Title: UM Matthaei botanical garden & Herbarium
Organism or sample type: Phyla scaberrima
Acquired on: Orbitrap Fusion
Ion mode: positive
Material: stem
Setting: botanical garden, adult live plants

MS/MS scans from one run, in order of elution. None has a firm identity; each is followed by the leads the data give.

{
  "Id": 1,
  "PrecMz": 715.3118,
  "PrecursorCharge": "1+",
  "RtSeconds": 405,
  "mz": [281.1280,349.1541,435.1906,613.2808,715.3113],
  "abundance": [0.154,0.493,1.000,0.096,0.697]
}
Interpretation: Best ion formula, uncertain: C42H43N4O7+. Confidence 0.66.
Possible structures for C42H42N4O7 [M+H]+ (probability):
- COC(=O)C1=COC(C)C2Cn3ccc4c5ccccc5nc-4c3C(C3OC(C)C4C(=O)N5CCc6c([nH]c7ccccc67)C5CC4C3C(=O)OC)C12 (in silico): 9%
- COC(=O)C1=COC(C)C2Cn3ccc4c5ccccc5nc-4c3C(C3OC(C)C4CN5C=Cc6c([nH]c7cc(O)ccc67)C5CC4C3C(=O)OC)C12 (in silico): 4%
- none of these: 87%
Assigned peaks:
- 281.1280 C17H17N2O2+
- 349.1541 C21H21N2O3+
- 435.1906 C25H27N2O5+
- 613.2808 C38H37N4O4+
- 715.3113 C42H43N4O7+ precursor

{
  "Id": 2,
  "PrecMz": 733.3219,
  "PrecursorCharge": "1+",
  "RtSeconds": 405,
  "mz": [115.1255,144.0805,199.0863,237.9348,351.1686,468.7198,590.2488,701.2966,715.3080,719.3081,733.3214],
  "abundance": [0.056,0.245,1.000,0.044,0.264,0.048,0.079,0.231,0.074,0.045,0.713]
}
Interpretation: Precursor loses CH4O to 701.2966. Low-mass fragments fit 144.0805 C10H10N+.

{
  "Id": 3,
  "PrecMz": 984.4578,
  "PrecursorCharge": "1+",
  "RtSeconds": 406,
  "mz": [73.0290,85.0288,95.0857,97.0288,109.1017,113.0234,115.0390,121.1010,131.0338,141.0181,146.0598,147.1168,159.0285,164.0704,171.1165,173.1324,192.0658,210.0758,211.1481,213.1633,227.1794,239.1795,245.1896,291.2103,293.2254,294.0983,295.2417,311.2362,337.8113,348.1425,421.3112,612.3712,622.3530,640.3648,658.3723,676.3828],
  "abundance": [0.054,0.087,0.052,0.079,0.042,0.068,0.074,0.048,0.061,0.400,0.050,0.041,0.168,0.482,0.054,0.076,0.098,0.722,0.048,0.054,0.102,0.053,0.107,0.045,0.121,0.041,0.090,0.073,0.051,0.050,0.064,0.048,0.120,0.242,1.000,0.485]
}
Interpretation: Low-mass fragments fit 173.1324 C13H17+, 171.1165 C13H15+, 159.0285 C6H7O5+, 141.0181 C6H5O4+, 131.0338 C5H7O4+, 115.0390 C5H7O3+, 113.0234 C5H5O3+, 95.0857 C7H11+.

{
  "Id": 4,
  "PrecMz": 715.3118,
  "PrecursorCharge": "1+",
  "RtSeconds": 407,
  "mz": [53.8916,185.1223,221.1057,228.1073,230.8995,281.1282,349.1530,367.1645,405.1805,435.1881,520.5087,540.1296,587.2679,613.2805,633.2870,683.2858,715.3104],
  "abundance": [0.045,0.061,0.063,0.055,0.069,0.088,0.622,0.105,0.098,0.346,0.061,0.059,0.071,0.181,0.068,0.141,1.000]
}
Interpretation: Best ion formula, uncertain: C42H43N4O7+.

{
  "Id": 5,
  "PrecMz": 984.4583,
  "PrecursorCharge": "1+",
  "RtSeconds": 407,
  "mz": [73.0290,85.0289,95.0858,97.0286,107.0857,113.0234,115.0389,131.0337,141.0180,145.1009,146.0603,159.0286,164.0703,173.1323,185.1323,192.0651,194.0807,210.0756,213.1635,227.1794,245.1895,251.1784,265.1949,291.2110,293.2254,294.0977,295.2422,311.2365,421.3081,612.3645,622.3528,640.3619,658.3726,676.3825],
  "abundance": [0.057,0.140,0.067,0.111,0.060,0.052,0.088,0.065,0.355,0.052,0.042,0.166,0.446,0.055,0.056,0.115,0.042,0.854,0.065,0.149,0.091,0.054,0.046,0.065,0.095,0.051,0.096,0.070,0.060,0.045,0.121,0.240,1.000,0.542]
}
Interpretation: Low-mass fragments fit 173.1323 C13H17+, 159.0286 C6H7O5+, 145.1009 C11H13+, 141.0180 C6H5O4+, 131.0337 C5H7O4+, 115.0389 C5H7O3+, 113.0234 C5H5O3+, 107.0857 C8H11+, 97.0286 C5H5O2+, 95.0858 C7H11+.

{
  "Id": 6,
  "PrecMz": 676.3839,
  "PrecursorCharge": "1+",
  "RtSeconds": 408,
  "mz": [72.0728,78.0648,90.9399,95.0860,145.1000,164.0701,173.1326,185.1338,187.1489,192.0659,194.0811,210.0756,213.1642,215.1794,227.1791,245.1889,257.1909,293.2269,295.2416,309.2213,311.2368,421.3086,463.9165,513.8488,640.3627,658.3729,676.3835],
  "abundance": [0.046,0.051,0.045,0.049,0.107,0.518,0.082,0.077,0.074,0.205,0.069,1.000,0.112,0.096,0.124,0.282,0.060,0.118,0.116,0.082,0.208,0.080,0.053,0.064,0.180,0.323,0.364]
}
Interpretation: Best ion formula, uncertain: C40H54NO8+. Confidence 0.66.
Assigned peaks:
- 95.0860 C7H11+
- 145.1000 C11H13+
- 164.0701 C9H10NO2+
- 173.1326 C13H17+
- 192.0659 C10H10NO3+
- 194.0811 C10H12NO3+
- 210.0756 C10H12NO4+
- 213.1642 C16H21+
- 215.1794 C16H23+
- 227.1791 C17H23+
- 245.1889 C17H25O+
- 293.2269 C22H29+
- 295.2416 C22H31+
- 309.2213 C22H29O+
- 311.2368 C22H31O+
- 421.3086 C29H41O2+
- 640.3627 C40H50NO6+
- 658.3729 C40H52NO7+
- 676.3835 C40H54NO8+ precursor

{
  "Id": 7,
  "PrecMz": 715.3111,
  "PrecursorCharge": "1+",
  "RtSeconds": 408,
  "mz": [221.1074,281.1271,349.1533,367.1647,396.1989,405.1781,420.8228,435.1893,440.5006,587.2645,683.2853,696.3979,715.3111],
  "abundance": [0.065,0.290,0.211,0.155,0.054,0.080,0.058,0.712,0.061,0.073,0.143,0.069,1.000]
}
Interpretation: Best ion formula, uncertain: C42H43N4O7+. Confidence 0.66.
Possible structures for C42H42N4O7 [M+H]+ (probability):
- COC(=O)C1=COC(C)C2Cn3ccc4c5ccccc5nc-4c3C(C3OC(C)C4C(=O)N5CCc6c([nH]c7ccccc67)C5CC4C3C(=O)OC)C12 (in silico): 9%
- COC(=O)C1=COC(C)C2Cn3ccc4c5ccccc5nc-4c3C(C3OC(C)C4CN5C=Cc6c([nH]c7cc(O)ccc67)C5CC4C3C(=O)OC)C12 (in silico): 4%
- none of these: 87%
Assigned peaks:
- 221.1074 C15H13N2+
- 281.1271 C17H17N2O2+
- 349.1533 C21H21N2O3+
- 367.1647 C21H23N2O4+
- 405.1781 C21H27NO7+•
- 587.2645 C36H35N4O4+
- 683.2853 C41H39N4O6+
- 715.3111 C42H43N4O7+ precursor

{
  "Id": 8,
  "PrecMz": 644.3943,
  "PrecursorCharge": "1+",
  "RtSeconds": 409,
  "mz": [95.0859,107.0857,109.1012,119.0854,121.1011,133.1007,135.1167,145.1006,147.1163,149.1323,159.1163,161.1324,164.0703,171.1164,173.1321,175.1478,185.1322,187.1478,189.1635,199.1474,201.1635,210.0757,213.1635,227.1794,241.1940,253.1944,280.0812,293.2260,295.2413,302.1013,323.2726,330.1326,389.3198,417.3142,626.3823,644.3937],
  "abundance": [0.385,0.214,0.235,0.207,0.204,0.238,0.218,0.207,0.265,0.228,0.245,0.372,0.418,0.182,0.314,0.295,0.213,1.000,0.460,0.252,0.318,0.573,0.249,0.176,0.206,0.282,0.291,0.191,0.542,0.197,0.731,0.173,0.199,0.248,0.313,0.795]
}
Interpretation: Precursor loses H2O to 626.3823. Tentative formulas, best first: C40H54NO6+ 0.86. Assuming C40H54NO6+: fragment formulas: 626.3823 C40H52NO5+, 417.3142 C30H41O+, 389.3198 C29H41+, 330.1326 C18H20NO5+, 323.2726 C24H35+, 302.1013 C16H16NO5+, 295.2413 C22H31+, 293.2260 C22H29+, 280.0812 C13H14NO6+, 253.1944 C19H25+, 241.1940 C18H25+, 227.1794 C17H23+, 213.1635 C16H21+, 210.0757 C10H12NO4+, 201.1635 C15H21+, 199.1474 C15H19+, 189.1635 C14H21+, 187.1478 C14H19+, 185.1322 C14H17+, 175.1478 C13H19+, 173.1321 C13H17+, 171.1164 C13H15+, 164.0703 C9H10NO2+, 161.1324 C12H17+, 159.1163 C12H15+, 149.1323 C11H17+, 147.1163 C11H15+, 145.1006 C11H13+, 135.1167 C10H15+, 133.1007 C10H13+, 121.1011 C9H13+, 119.0854 C9H11+, 109.1012 C8H13+, 107.0857 C8H11+, 95.0859 C7H11+.

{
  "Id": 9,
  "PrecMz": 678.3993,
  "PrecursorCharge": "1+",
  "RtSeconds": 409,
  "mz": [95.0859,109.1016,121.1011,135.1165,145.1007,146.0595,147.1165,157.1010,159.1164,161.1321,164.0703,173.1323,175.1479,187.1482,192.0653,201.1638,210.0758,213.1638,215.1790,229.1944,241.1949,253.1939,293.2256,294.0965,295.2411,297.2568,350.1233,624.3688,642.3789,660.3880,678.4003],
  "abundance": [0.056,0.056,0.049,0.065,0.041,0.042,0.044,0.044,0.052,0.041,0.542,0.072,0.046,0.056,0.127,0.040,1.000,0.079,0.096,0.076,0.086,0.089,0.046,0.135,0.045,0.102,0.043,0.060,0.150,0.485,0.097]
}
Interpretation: Best ion formula, uncertain: C40H56NO8+. Confidence 0.77.
Assigned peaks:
- 95.0859 C7H11+
- 109.1016 C8H13+
- 121.1011 C9H13+
- 135.1165 C10H15+
- 145.1007 C11H13+
- 146.0595 C9H8NO+
- 147.1165 C11H15+
- 157.1010 C12H13+
- 159.1164 C12H15+
- 161.1321 C12H17+
- 164.0703 C9H10NO2+
- 173.1323 C13H17+
- 175.1479 C13H19+
- 187.1482 C14H19+
- 192.0653 C10H10NO3+
- 201.1638 C15H21+
- 210.0758 C10H12NO4+
- 213.1638 C16H21+
- 215.1790 C16H23+
- 229.1944 C17H25+
- 241.1949 C18H25+
- 253.1939 C19H25+
- 293.2256 C22H29+
- 294.0965 C14H16NO6+
- 295.2411 C22H31+
- 297.2568 C22H33+
- 350.1233 C17H20NO7+
- 624.3688 C40H50NO5+
- 642.3789 C40H52NO6+
- 660.3880 C40H54NO7+
- 678.4003 C40H56NO8+ precursor

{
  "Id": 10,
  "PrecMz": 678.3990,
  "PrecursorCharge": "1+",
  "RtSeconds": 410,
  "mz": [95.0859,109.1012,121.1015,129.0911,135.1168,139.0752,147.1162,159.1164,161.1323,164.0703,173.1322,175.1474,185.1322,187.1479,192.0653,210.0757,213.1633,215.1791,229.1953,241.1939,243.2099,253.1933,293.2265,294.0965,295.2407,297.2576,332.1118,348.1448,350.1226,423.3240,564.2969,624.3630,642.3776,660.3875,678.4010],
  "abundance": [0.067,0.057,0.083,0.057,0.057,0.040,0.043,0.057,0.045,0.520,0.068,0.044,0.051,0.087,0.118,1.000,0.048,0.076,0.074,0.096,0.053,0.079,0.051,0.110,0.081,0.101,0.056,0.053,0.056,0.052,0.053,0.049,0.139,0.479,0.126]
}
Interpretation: Best ion formula, uncertain: C40H56NO8+. Confidence 0.77.
Assigned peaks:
- 95.0859 C7H11+
- 109.1012 C8H13+
- 121.1015 C9H13+
- 129.0911 C7H13O2+
- 135.1168 C10H15+
- 139.0752 C8H11O2+
- 147.1162 C11H15+
- 159.1164 C12H15+
- 161.1323 C12H17+
- 164.0703 C9H10NO2+
- 173.1322 C13H17+
- 175.1474 C13H19+
- 185.1322 C14H17+
- 187.1479 C14H19+
- 192.0653 C10H10NO3+
- 210.0757 C10H12NO4+
- 213.1633 C16H21+
- 215.1791 C16H23+
- 229.1953 C17H25+
- 241.1939 C18H25+
- 243.2099 C18H27+
- 293.2265 C22H29+
- 294.0965 C14H16NO6+
- 295.2407 C22H31+
- 297.2576 C22H33+
- 332.1118 C17H18NO6+
- 350.1226 C17H20NO7+
- 423.3240 C29H43O2+
- 642.3776 C40H52NO6+
- 660.3875 C40H54NO7+
- 678.4010 C40H56NO8+ precursor

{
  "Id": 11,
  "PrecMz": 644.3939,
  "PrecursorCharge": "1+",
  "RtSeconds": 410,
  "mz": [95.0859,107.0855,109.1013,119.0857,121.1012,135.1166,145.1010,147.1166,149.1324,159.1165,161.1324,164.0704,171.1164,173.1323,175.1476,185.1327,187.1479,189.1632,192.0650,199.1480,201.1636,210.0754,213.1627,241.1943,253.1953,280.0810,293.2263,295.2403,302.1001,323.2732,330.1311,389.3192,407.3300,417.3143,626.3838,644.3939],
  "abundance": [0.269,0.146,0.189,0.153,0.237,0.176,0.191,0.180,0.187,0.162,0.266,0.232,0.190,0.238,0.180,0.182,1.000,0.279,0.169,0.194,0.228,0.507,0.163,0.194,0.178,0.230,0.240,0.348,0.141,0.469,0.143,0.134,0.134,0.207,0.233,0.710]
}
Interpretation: Precursor loses H2O to 626.3838. Tentative formulas, best first: C40H54NO6+ 0.82. Assuming C40H54NO6+: peaks explained: 626.3838 C40H52NO5+, 417.3143 C30H41O+, 407.3300 C29H43O+, 389.3192 C29H41+, 323.2732 C24H35+, 293.2263 C22H29+, 280.0810 C13H14NO6+, 253.1953 C19H25+, 241.1943 C18H25+, 213.1627 C16H21+, 210.0754 C10H12NO4+, 201.1636 C15H21+, 199.1480 C15H19+, 192.0650 C10H10NO3+, 189.1632 C14H21+, 187.1479 C14H19+, 185.1327 C14H17+, 175.1476 C13H19+, 173.1323 C13H17+, 171.1164 C13H15+, 164.0704 C9H10NO2+, 161.1324 C12H17+, 159.1165 C12H15+, 149.1324 C11H17+, 147.1166 C11H15+, 145.1010 C11H13+, 135.1166 C10H15+, 121.1012 C9H13+, 119.0857 C9H11+, 109.1013 C8H13+, 107.0855 C8H11+, 95.0859 C7H11+.

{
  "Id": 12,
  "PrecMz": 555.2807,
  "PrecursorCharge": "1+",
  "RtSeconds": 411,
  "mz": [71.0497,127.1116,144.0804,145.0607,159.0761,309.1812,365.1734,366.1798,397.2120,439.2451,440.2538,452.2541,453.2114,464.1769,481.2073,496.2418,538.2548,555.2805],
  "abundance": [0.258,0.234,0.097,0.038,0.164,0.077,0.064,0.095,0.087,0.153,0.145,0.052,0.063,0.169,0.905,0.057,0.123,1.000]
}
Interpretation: Precursor loses NH3 to 538.2548. Tentative formulas, best first: C29H39N4O7+ 0.74. The first would be C29H38N4O7 as [M+H]+. Assuming C29H39N4O7+: main product ions: 538.2548 C29H36N3O7+, 481.2073 C25H29N4O6+, 453.2114 C24H29N4O5+, 452.2541 C26H34N3O4+, 440.2538 C25H34N3O4+, 397.2120 C23H29N2O4+, 366.1798 C21H24N3O3+, 365.1734 C23H25O4+, 309.1812 C16H25N2O4+, 159.0761 C6H11N2O3+, 145.0607 C5H9N2O3+, 144.0804 C10H10N+, 127.1116 C8H15O+, 71.0497 C4H7O+.

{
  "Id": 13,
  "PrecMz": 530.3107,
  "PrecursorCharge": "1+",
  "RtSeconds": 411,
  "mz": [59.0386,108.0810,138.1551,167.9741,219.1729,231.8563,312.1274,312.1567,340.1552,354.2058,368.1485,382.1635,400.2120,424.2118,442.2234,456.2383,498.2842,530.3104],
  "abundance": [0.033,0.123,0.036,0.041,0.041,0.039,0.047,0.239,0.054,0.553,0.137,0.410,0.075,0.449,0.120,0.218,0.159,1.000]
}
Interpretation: Ion C30H44NO7+, likely [M+H]+ of C30H43NO7; structure open. Class: Benzene and substituted derivatives. This scan alone may not settle the call. Confidence 0.75.
Assigned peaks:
- 108.0810 C7H10N+
- 312.1567 C16H24O6+•
- 354.2058 C22H28NO3+
- 400.2120 C23H30NO5+
- 456.2383 C26H34NO6+
- 498.2842 C29H40NO6+
- 530.3104 C30H44NO7+ precursor

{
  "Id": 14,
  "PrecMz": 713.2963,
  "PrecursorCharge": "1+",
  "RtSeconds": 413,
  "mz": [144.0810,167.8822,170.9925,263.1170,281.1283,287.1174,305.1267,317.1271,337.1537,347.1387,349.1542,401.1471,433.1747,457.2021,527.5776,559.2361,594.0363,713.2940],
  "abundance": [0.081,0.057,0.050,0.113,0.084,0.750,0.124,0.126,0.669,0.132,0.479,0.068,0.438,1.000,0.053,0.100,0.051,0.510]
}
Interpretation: Low-mass fragments fit 144.0810 C10H10N+. Tentative formulas, best first: C42H41N4O7+ 0.09.

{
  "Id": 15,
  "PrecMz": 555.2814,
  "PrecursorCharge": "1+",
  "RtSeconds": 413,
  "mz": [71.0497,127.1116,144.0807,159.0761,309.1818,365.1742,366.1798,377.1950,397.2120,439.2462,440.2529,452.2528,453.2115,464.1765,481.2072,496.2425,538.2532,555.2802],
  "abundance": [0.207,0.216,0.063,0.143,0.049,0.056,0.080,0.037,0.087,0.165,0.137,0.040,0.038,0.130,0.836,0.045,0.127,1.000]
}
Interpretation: Tentative formulas, best first: C24H40ClN8O5+ 0.59; C29H39N4O7+ 0.24; C21H41ClFN8O6+ 0.17. Assuming C24H40ClN8O5+: fragment formulas: 538.2532 C24H37ClN7O5+, 496.2425 C22H35ClN7O4+, 481.2072 C20H30ClN8O4+, 453.2115 C19H30ClN8O3+, 452.2528 C21H35ClN7O2+, 440.2529 C20H35ClN7O2+, 439.2462 C22H36ClN4O3+, 365.1742 C18H26ClN4O2+, 309.1818 C15H30ClO4+, 159.0761 C6H11N2O3+, 144.0807 C10H10N+, 127.1116 C8H15O+, 71.0497 C4H7O+.

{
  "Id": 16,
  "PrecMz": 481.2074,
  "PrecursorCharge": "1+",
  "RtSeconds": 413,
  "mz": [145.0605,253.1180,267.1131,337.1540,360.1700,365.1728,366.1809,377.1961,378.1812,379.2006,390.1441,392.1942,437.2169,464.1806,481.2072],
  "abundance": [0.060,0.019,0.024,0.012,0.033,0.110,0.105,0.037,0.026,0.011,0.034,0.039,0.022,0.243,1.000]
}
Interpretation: Ion C25H29N4O6+, likely [M+H]+ of C25H28N4O6; structure open. Confidence 0.83.
Assigned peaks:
- 145.0605 C5H9N2O3+
- 253.1180 C12H17N2O4+
- 267.1131 C16H15N2O2+
- 337.1540 C20H21N2O3+
- 360.1700 C22H22N3O2+
- 365.1728 C21H23N3O3+•
- 366.1809 C21H24N3O3+
- 378.1812 C22H24N3O3+
- 390.1441 C22H20N3O4+
- 437.2169 C24H29N4O4+
- 464.1806 C25H26N3O6+
- 481.2072 C25H29N4O6+ precursor
